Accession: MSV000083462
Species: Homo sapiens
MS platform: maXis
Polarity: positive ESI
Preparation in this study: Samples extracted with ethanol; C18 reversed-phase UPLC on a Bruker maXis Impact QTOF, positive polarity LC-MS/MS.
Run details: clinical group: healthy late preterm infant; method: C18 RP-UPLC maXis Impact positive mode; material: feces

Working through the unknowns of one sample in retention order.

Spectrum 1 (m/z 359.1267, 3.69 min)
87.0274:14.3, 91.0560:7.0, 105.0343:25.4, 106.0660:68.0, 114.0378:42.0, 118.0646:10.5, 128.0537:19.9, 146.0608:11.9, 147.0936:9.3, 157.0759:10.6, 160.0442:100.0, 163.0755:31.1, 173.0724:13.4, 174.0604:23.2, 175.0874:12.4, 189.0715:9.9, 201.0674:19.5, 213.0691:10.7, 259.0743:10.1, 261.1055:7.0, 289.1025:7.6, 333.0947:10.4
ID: Neutral losses: C6H10O4 to 213.0691. Candidate ion formulas, none certain: C15H23N2O6S+ (96% of fragment height).

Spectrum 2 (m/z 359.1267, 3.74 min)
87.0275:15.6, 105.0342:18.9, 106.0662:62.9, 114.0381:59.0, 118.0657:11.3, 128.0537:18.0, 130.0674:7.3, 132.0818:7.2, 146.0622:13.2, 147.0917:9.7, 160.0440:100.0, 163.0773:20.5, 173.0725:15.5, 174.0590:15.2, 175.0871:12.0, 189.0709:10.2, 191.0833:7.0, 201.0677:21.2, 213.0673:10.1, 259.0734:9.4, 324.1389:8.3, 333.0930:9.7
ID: Neutral losses: C6H10O4 to 213.0673. Candidate ion formulas, none certain: C15H23N2O6S+ (93% of fragment height).

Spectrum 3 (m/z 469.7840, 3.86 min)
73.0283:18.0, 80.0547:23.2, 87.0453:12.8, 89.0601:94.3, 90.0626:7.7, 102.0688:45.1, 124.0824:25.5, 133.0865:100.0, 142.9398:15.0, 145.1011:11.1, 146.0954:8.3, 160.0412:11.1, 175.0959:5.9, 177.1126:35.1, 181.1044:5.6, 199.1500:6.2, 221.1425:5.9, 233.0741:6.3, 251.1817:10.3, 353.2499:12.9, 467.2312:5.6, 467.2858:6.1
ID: By mass alone: 89.0601 C4H9O2+, 87.0453 C4H7O2+, 73.0283 C3H5O2+. Possible markers: 89.0601 (polyethylene glycol unit).
